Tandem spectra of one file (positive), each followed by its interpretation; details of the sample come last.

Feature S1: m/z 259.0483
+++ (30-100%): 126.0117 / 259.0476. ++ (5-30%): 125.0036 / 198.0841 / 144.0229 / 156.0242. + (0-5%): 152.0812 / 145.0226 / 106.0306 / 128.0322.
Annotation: Ion C8H11N4O4S+, likely [M+H]+ of C8H10N4O4S; structure open. Observed at 0.7 min.
Assigned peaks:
- m/z 125.0036 C4H3N3S+•
- m/z 126.0117 C4H4N3S+
- m/z 145.0226 C4H5N2O4+
- m/z 152.0812 C7H10N3O+
- m/z 259.0476 C8H11N4O4S+ (precursor)
Ranked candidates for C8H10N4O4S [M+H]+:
- CON=C(C(=O)NCC(=O)O)c1csc(N)n1 (in silico) 19%
- none of these 81%

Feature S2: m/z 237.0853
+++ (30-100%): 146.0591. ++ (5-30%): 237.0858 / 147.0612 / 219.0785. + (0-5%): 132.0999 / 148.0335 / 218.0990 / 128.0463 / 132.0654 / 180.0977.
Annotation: Composition C11H13N2O4+; not identified further. This scan alone may not settle the call. Observed at 0.6 min.
Assigned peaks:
- m/z 146.0591 C9H8NO+ (C2H5NO3 lost)
- m/z 237.0858 C11H13N2O4+ (precursor)

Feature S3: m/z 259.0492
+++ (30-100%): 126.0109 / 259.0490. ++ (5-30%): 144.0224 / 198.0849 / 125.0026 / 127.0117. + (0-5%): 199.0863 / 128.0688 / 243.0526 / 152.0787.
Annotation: Ion C8H11N4O4S+, likely [M+H]+ of C8H10N4O4S; structure open. Observed at 0.7 min.
Assigned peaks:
- m/z 125.0026 C4H3N3S+•
- m/z 126.0109 C4H4N3S+
- m/z 144.0224 C4H6N3OS+
- m/z 259.0490 C8H11N4O4S+ (precursor)
Ranked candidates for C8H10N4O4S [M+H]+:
- CON=C(C(=O)NCC(=O)O)c1csc(N)n1 (in silico) 19%
- none of these 81%

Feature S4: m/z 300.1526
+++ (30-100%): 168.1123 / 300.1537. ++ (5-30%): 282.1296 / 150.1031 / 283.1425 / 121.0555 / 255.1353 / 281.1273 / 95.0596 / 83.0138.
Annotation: Small ions: 95.0596 C5H7N2+. Formula: undetermined. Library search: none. Observed at 0.7 min.

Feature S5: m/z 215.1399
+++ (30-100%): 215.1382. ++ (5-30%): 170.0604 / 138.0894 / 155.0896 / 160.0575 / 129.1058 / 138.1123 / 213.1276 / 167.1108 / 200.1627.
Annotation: Ion formula probably C10H19N2O3+. This scan alone may not settle the call. Observed at 0.7 min.

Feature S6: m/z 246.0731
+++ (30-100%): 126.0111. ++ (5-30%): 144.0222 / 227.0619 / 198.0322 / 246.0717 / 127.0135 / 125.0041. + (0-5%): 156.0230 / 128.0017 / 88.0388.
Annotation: Reads as iron adduct ion (FeC10H22OS+). Observed at 0.8 min.

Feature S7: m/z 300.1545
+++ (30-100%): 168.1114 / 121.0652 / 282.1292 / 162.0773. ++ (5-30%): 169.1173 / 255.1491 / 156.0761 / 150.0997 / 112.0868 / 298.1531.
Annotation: Losses from the precursor: C5H8O4 to 168.1114. Formula: undetermined. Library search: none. Observed at 0.8 min.

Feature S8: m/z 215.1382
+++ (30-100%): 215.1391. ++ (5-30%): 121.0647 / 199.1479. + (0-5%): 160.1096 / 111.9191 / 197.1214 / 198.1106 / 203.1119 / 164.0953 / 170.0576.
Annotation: Ion formula probably C10H19N2O3+. Observed at 0.7 min.

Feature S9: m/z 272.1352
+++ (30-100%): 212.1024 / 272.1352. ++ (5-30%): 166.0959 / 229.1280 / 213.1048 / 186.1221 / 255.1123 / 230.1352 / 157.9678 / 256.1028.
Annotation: Ion formula probably C10H18N5O4+. Observed at 0.8 min.
Assigned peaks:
- m/z 166.0959 C8H12N3O+
- m/z 186.1221 C8H16N3O2+ (C2H2N2O2 lost)
- m/z 212.1024 C9H14N3O3+ (CH4N2O lost)
- m/z 229.1280 C9H17N4O3+ (HNCO lost)
- m/z 256.1028 C9H14N5O4+ (CH4 lost)
- m/z 272.1352 C10H18N5O4+ (precursor)

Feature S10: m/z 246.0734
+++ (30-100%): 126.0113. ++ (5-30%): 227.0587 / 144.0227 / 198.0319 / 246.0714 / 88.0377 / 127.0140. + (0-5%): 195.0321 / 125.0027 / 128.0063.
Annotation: Reads as iron adduct ion (FeC10H22OS+). Observed at 0.9 min.

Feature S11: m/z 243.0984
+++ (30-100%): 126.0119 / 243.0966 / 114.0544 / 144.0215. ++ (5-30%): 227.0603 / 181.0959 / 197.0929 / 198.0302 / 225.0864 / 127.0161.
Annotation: Ion formula probably C10H15N2O5+. This scan alone may not settle the call. Observed at 0.8 min.

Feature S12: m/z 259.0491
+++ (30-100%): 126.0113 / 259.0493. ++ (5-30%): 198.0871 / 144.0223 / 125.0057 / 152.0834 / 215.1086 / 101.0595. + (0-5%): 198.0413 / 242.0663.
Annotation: Ion C8H11N4O4S+, likely [M+H]+ of C8H10N4O4S; structure open. This scan alone may not settle the call. Observed at 0.7 min.
Assigned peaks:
- m/z 101.0595 C5H9O2+
- m/z 125.0057 C6H5OS+
- m/z 126.0113 C4H4N3S+
- m/z 144.0223 C4H6N3OS+
- m/z 259.0493 C8H11N4O4S+ (precursor)
Ranked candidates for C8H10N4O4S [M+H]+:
- CON=C(C(=O)NCC(=O)O)c1csc(N)n1 (in silico) 14%
- none of these 86%

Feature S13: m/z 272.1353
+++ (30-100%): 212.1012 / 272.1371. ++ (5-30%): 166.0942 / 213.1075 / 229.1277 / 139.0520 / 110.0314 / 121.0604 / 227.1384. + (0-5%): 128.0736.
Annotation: Losses from the precursor: HNCO to 229.1277. Formula: undetermined. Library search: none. Observed at 0.8 min.

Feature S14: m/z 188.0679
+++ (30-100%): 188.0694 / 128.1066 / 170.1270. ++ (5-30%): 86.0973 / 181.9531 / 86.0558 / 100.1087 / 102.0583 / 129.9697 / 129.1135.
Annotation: Formula: undetermined. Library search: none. Observed at 0.9 min.

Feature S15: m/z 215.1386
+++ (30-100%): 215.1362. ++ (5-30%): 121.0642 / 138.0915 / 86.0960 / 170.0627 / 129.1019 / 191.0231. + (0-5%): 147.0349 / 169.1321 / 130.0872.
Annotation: Losses from the precursor: CH2O2 to 169.1321, C5H7NO3 to 86.0960. Ranked ion formulas (unconfirmed): C10H19N2O3+ (40% of fragment height). If right, neutral C10H18N2O3, [M+H]+. Assuming C10H19N2O3+: main product ions: 169.1321 C9H17N2O+, 138.0915 C8H12NO+, 129.1019 C6H13N2O+, 121.0642 C8H9O+, 86.0960 C5H12N+. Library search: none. Observed at 0.7 min.

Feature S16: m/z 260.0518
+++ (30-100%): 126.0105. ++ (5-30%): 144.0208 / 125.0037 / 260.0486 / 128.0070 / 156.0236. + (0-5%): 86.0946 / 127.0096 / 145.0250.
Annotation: Ranked ion formulas (unconfirmed): C9H14N3O2S2+ (61% of fragment height). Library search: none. Observed at 0.9 min.

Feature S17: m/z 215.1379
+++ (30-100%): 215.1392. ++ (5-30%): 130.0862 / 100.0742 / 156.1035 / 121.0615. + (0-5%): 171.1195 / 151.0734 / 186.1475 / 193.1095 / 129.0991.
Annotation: Ion formula probably C10H19N2O3+. This scan alone may not settle the call. Observed at 0.8 min.

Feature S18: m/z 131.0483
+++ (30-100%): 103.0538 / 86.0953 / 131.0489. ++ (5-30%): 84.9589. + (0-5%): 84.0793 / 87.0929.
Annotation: Losses from the precursor: CO to 103.0538. Small ions: 103.0538 C8H7+. Formula: undetermined. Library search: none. Observed at 0.9 min.

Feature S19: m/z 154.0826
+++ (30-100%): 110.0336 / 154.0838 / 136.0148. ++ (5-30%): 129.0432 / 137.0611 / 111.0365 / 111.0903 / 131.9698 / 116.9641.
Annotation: Ion formula probably C6H13NNaO2+. This ion alone may not settle the call. Observed at 0.5 min.

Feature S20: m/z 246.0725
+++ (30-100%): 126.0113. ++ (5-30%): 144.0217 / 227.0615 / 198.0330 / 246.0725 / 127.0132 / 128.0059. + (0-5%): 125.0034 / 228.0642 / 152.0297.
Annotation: Reads as iron adduct ion (FeC10H22OS+). Observed at 0.8 min.

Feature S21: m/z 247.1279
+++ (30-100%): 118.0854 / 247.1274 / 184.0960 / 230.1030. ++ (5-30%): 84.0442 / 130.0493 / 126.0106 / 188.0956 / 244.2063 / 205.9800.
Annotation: Ion C10H19N2O5+, likely [M+H]+ of C10H18N2O5; structure open. Class: Carboxylic acids and derivatives. This scan alone may not settle the call. Observed at 0.9 min.
Assigned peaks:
- m/z 84.0442 C4H6NO+
- m/z 118.0854 C5H12NO2+
- m/z 130.0493 C5H8NO3+
- m/z 184.0960 C9H14NO3+ (CH5NO2 lost)
- m/z 247.1274 C10H19N2O5+ (precursor)
Ranked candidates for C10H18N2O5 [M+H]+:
- gamma-glutamylvaline, CC(C)C(NC(=O)CCC(N)C(=O)O)C(=O)O 25%
- 2-amino-5-[[(1S)-1-carboxybutyl]amino]-5-oxopentanoic acid, CCCC(NC(=O)CCC(N)C(=O)O)C(=O)O 19%
- none of these 56%

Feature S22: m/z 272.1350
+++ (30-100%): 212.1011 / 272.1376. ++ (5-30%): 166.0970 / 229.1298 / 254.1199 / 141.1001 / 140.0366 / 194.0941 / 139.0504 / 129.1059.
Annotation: Ion formula probably C10H18N5O4+. Observed at 0.8 min.
Assigned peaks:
- m/z 139.0504 C6H7N2O2+
- m/z 166.0970 C8H12N3O+
- m/z 212.1011 C9H14N3O3+ (CH4N2O lost)

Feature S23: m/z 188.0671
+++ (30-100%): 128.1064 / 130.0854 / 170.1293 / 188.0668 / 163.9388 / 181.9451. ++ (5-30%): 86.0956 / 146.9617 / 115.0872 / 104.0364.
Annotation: Ion formula probably C6H10N3O4+. This scan alone may not settle the call. Some main peaks are unassigned, so the spectrum may be mixed. Observed at 0.9 min.

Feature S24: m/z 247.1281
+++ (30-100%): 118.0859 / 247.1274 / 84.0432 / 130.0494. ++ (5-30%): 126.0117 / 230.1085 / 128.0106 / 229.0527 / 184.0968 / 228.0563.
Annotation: Ion C10H19N2O5+, likely [M+H]+ of C10H18N2O5; structure open. Class: Carboxylic acids and derivatives. Observed at 0.9 min.
Assigned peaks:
- m/z 84.0432 C4H6NO+
- m/z 118.0859 C5H12NO2+
- m/z 128.0106 C5H4O4+•
- m/z 130.0494 C5H8NO3+
- m/z 184.0968 C9H14NO3+ (CH5NO2 lost)
- m/z 247.1274 C10H19N2O5+ (precursor)
Ranked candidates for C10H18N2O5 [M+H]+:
- gamma-glutamylvaline, CC(C)C(NC(=O)CCC(N)C(=O)O)C(=O)O 29%
- 2-amino-5-[[(1S)-1-carboxybutyl]amino]-5-oxopentanoic acid, CCCC(NC(=O)CCC(N)C(=O)O)C(=O)O 16%
- 4-amino-5-[[(1S)-1-carboxybutyl]amino]-5-oxopentanoic acid, CCCC(NC(=O)C(N)CCC(=O)O)C(=O)O 6%
- none of these 49%

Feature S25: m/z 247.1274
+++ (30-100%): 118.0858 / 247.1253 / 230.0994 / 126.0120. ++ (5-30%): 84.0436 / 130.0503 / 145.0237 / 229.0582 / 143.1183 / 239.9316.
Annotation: Losses from the precursor: NH3 to 230.0994. Small ions: 118.0858 C5H12NO2+, 84.0436 C4H6NO+. Possible markers: 84.0436 (glutamate or glutamine fragment). Formula: undetermined. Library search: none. Observed at 0.9 min.

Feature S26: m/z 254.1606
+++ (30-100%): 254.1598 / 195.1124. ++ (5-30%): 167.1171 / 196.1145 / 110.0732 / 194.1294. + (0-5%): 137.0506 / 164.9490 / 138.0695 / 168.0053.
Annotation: Tentatively Verpacamide A, NC(N)=NCCCC1NC(=O)C2CCCN2C1=O or a related isomer (C11H19N5O2, [M+H]+). Class: Carboxylic acids and derivatives. This scan alone may not settle the call. Observed at 0.7 min.
Assigned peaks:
- m/z 167.1171 C9H15N2O+ (C2H5N3O lost)
- m/z 195.1124 C10H15N2O2+ (CH5N3 lost)
- m/z 254.1598 C11H20N5O2+ (precursor)
Ranked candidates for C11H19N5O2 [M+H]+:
- Verpacamide A, NC(N)=NCCCC1NC(=O)C2CCCN2C1=O 61%
- none of these 39%

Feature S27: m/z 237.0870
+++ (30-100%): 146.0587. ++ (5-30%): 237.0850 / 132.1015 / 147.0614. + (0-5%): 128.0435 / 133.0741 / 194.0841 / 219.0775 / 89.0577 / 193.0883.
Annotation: Composition C11H13N2O4+; not identified further. This scan alone may not settle the call. Observed at 0.6 min.
Assigned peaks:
- m/z 146.0587 C9H8NO+ (C2H5NO3 lost)
- m/z 237.0850 C11H13N2O4+ (precursor)
Ranked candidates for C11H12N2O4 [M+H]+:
- 3-(3-hydroxy-2-oxo-2,3-dihydro-1H-indol-3-yl)-alanine, NC(CC1(O)C(=O)Nc2ccccc21)C(=O)O 31%
- O=C(O)C(Cc1c[nH]c2ccc(O)cc12)NO 5%
- Formylkynurenine, NC(CC(=O)c1ccccc1NC=O)C(=O)O 4%
- none of these 60%

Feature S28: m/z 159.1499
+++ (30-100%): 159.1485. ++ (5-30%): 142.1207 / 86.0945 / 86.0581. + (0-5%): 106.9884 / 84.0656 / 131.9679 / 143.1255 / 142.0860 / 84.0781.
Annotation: Composition C8H19N2O+; not identified further. This scan alone may not settle the call. Observed at 0.5 min.

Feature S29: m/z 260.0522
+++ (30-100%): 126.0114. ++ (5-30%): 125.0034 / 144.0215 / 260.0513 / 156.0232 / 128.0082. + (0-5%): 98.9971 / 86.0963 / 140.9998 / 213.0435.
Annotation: Ion formula probably C11H11NNaO5+. This ion alone may not settle the call. Observed at 0.9 min.

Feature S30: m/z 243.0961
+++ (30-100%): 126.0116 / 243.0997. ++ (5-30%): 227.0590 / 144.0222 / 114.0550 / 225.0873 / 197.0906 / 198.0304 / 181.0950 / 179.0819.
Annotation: Composition C10H15N2O5+; not identified further. This scan alone may not settle the call. Some main peaks are unassigned, so the spectrum may be mixed. Observed at 0.8 min.

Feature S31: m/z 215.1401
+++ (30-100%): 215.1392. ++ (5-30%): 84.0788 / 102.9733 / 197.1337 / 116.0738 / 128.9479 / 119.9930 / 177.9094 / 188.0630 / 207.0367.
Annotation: Ion formula probably C10H19N2O3+. This scan alone may not settle the call. Observed at 0.6 min.

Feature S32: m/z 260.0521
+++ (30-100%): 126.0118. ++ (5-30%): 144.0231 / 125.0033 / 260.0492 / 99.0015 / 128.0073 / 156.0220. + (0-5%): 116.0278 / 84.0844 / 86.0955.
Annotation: Ion formula probably C11H11NNaO5+. This ion alone may not settle the call. Some main peaks are unassigned, so the spectrum may be mixed. Observed at 0.9 min.

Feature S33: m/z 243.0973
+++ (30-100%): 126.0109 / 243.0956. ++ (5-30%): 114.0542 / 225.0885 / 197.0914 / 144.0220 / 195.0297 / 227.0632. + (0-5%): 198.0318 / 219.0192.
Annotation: Composition C10H15N2O5+; not identified further. This scan alone may not settle the call. Observed at 0.8 min.

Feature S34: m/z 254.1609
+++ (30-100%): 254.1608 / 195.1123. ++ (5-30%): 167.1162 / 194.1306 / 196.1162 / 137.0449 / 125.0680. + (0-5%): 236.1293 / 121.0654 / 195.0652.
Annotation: Ion C11H20N5O2+, likely [M+H]+ of C11H19N5O2; structure open. Class: Carboxylic acids and derivatives. This scan alone may not settle the call. Observed at 0.8 min.
Assigned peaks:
- m/z 137.0449 C5H5N4O+
- m/z 167.1162 C9H15N2O+ (C2H5N3O lost)
- m/z 195.1123 C10H15N2O2+ (CH5N3 lost)
- m/z 254.1608 C11H20N5O2+ (precursor)
Ranked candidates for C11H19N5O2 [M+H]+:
- Verpacamide A, NC(N)=NCCCC1NC(=O)C2CCCN2C1=O 41%
- none of these 59%

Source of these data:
Source: Homo sapiens
MS platform: maXis impact HD
Extract: 90% ethanol-water
Method: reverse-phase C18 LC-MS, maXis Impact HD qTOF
Material: stool (fecal swab)
Title: American Gut Phase 1 - Metabolomics
